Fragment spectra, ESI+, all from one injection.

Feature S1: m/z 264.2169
247.1324 27
219.1588 16 C11H23O4+ loss of C2H7N
217.0865 15
207.1005 20
205.1224 20
205.0855 40
201.1484 91 C11H21O3+ loss of C2H9NO
183.1380 100 C11H19O2+ loss of C2H11NO2
173.0596 31
145.0650 18
123.0806 16 C8H11O+ loss of C5H19NO3
99.0441 30 C5H7O2+ loss of C8H23NO2
97.0647 18 C6H9O+ loss of C7H21NO3
95.0855 25 C7H11+ loss of C6H19NO4
93.0699 19 C7H9+ loss of C6H21NO4
85.0649 14 C5H9O+ loss of C8H21NO3
81.0701 17 C6H9+ loss of C7H21NO4
71.0491 21 C4H7O+ loss of C9H23NO3
Annotation: Likely formula C13H26O4 ([M+NH4]+, ion C13H30NO4+). Confidence 0.75. Retention 2.4 min.

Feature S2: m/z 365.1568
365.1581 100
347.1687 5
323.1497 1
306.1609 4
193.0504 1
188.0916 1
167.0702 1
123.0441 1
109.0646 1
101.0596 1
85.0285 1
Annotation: Tentative composition C17H26NaO7+. A better scan would help confirm this. Retention 2.4 min.

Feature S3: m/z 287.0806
287.0806 42 C9H21O6P2+ (precursor)
178.0710 4
177.0675 100 C7H14O3P+ loss of C2H7O3P
135.0205 5 C4H8O3P+ loss of C5H13O3P
113.0597 37 C6H9O2+ loss of C3H12O4P2
111.0205 4 C2H8O3P+ loss of C7H13O3P
99.0804 6 C6H11O+ loss of C3H10O5P2
97.0049 11 CH6O3P+ loss of C8H15O3P
81.0699 8 C6H9+
69.0336 3
Annotation: Tentative composition C9H21O6P2+. Confidence 0.59. Retention 2.4 min.
Candidates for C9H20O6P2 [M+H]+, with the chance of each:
  CCC1(COP(C)(=O)OC)COP(C)(=O)OC1: 24%
  COP1(=O)OC(C)(P(=O)(OC)OC)CC1(C)C: 3%
  other: 73%

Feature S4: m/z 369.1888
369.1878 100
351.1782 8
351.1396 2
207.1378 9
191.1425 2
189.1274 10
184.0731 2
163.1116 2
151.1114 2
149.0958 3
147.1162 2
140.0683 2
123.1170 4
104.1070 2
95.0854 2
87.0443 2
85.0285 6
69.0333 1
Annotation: Precursor loses H2O to 351.1782. Low-mass fragments fit 163.1116 C11H15O+, 151.1114 C10H15O+, 149.0958 C10H13O+, 147.1162 C11H15+, 123.1170 C9H15+, 104.1070 C5H14NO+, 95.0854 C7H11+, 87.0443 C4H7O2+, 85.0285 C4H5O2+, 69.0333 C4H5O+. Retention 2.5 min.

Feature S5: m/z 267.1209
267.1202 100 C12H20NaO5+ (precursor)
249.1484 13
249.1116 7
231.1380 5
209.1172 16 C12H17O3+ loss of H3NaO2
207.1376 4
191.1066 4 C12H15O2+ loss of H5NaO3
189.1274 4
167.1066 4 C10H15O2+ loss of C2H5NaO3
149.0960 4 C10H13O+ loss of C2H7NaO4
141.0910 3 C8H13O2+ loss of C4H7NaO3
125.0597 3 C7H9O2+ loss of C5H11NaO3
123.0804 4 C8H11O+ loss of C4H9NaO4
121.1011 3 C9H13+ loss of C3H7NaO5
109.0647 3 C7H9O+ loss of C5H11NaO4
101.0597 3 C5H9O2+ loss of C7H11NaO3
99.0441 7 C5H7O2+ loss of C7H13NaO3
97.0648 3 C6H9O+ loss of C6H11NaO4
Annotation: Likely formula C12H20O5 ([M+Na]+, ion C12H20NaO5+). A better scan would help confirm this. Confidence 0.75. Retention 2.5 min.

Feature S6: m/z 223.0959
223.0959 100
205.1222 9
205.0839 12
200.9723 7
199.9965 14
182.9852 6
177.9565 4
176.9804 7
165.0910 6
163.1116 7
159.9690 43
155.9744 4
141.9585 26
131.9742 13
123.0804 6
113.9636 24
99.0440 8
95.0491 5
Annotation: Tentative composition C12H15O4+. The call may need more than this one scan. Retention 2.5 min.

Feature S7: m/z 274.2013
274.2012 36 C14H28NO4+ (precursor)
257.0596 75
239.1279 34
222.0831 44
213.0777 31
211.1328 100 C12H19O3+ loss of C2H9NO
211.0625 55
202.0569 32
177.0069 30
160.0605 82 C6H10NO4+ loss of C8H18
158.9965 41
153.0910 81
147.1168 38 C11H15+ loss of C3H13NO4
142.0497 53
139.0389 27 C7H7O3+ loss of C7H21NO
114.0550 55
99.0442 44 C5H7O2+ loss of C9H21NO2
95.0492 40 C6H7O+ loss of C8H21NO3
Annotation: Tentative composition C14H28NO4+. Confidence 0.63. Retention 2.5 min.

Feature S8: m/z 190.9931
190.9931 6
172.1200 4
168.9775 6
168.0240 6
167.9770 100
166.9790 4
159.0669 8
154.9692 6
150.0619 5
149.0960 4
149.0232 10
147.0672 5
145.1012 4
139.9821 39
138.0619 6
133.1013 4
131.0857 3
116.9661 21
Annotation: Reads as inorganic or metal-containing ion. Confidence 0.80. Retention 2.5 min.

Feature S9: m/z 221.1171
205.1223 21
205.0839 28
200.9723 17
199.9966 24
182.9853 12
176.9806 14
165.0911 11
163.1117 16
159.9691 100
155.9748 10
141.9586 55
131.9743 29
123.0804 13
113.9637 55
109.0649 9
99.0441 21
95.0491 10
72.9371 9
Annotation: Tentative composition C13H17O3+. A better scan would help confirm this. Much of the strong signal is not assigned to this ion. Retention 2.5 min.

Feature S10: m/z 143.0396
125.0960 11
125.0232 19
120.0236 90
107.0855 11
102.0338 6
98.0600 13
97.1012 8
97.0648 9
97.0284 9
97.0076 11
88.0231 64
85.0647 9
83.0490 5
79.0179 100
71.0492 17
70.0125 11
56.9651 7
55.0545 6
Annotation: Low-mass fragments fit 98.0600 C5H8NO+, 97.0648 C6H9O+, 83.0490 C5H7O+, 71.0492 C4H7O+. Retention 2.5 min.

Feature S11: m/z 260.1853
243.1222 100
225.1118 64
223.1325 62
207.1014 61
205.1224 62
189.0910 35
179.1065 70 C11H15O2+ loss of C2H11NO2
139.0754 43 C8H11O2+ loss of C5H15NO2
127.0753 39 C7H11O2+ loss of C6H15NO2
123.0803 85 C8H11O+ loss of C5H15NO3
113.0598 38 C6H9O2+ loss of C7H17NO2
111.0804 66 C7H11O+ loss of C6H15NO3
107.0855 37 C8H11+ loss of C5H15NO4
99.0440 65 C5H7O2+ loss of C8H19NO2
97.0648 58 C6H9O+ loss of C7H17NO3
95.0854 54 C7H11+ loss of C6H15NO4
95.0489 44 C6H7O+ loss of C7H19NO3
81.0698 35 C6H9+ loss of C7H17NO4
Annotation: Tentative composition C13H26NO4+. Confidence 0.81. Retention 2.5 min.

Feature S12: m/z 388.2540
372.2304 5
371.2272 38 C16H35O9+ loss of NH3
327.2012 3
283.1750 4
221.1382 3
208.1412 5
207.1379 4 C13H19O2+ loss of C3H19NO7
177.1120 23 C8H17O4+ (piece *CCOCCOCCOCCO)
149.0960 3
134.0893 3
133.0859 67 C6H13O3+ (piece *CCOCCOCCO)
123.0803 3
107.0702 3
95.0855 4 C7H11+
90.0630 3
89.0597 100 C4H9O2+ (piece *CCOCCO)
87.0440 4
Annotation: [M+NH4]+ of C16H34O9, probably Octaethylene glycol, OCCOCCOCCOCCOCCOCCOCCOCCO. Likely class: Organooxygen compounds. Confidence 0.90. Retention 2.6 min.
Candidates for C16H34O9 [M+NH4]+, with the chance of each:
  Octaethylene glycol, OCCOCCOCCOCCOCCOCCOCCOCCO: 90%
  other: 10%

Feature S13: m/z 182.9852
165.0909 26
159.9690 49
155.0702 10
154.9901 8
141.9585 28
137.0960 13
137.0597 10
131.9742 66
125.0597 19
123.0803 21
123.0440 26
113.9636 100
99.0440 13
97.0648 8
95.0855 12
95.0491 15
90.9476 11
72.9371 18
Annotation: Likely iron adduct ion: FeC5H7N2O2+. A better scan would help confirm this. Confidence 0.92. Retention 2.6 min.

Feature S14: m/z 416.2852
416.2842 27 C18H42NO9+ (precursor)
372.2308 10
371.2271 77 C16H35O9+ loss of C2H7N
327.2018 5 C14H31O8+ loss of C4H11NO
283.1747 7 C12H27O7+ loss of C6H15NO2
221.1379 5 C10H21O5+ loss of C8H21NO4
202.1073 2
178.1151 2
177.1119 34 C8H17O4+
134.0892 3
133.0858 86 C6H13O3+
131.0703 2
123.0440 2
107.0702 4 C4H11O3+
103.0387 3
90.0630 2
89.0596 100 C4H9O2+
87.0440 5 C4H7O2+
Annotation: Likely formula C18H38O9 ([M+NH4]+, ion C18H42NO9+). Confidence 0.84. Retention 2.6 min.
Candidates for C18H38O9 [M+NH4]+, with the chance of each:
  3,6,9,12,15,18,21,24-octaoxahexacosan-1-ol, CCOCCOCCOCCOCCOCCOCCOCCOCCO: 41%
  other: 59%

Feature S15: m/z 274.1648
274.1660 41 C13H24NO5+ (precursor)
239.1275 24 C13H19O4+ loss of H2O + NH3
222.0830 100
213.0774 54
211.0620 43
207.1377 20
202.0570 30
189.1271 23
177.0069 43
160.0603 94 C6H10NO4+ loss of C7H14O
158.9964 64
147.1167 40 C11H15+ loss of C2H9NO5
142.0499 54
137.0598 26 C8H9O2+ loss of C5H15NO3
114.0550 62
98.9752 21
97.0648 18 C6H9O+ loss of C7H15NO4
95.0854 18 C7H11+ loss of C6H13NO5
Annotation: Composition C13H24NO5+; not identified further. Confidence 0.93. Retention 2.6 min.

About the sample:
Source given for the study: built environment
Instrument: Q Exactive
Method: C18 positive ESI Q Exactive Plus
Material: metal surface swab
Surface location: water_fountain
Extract: 50% ethanol
Setting: teaching building
Project: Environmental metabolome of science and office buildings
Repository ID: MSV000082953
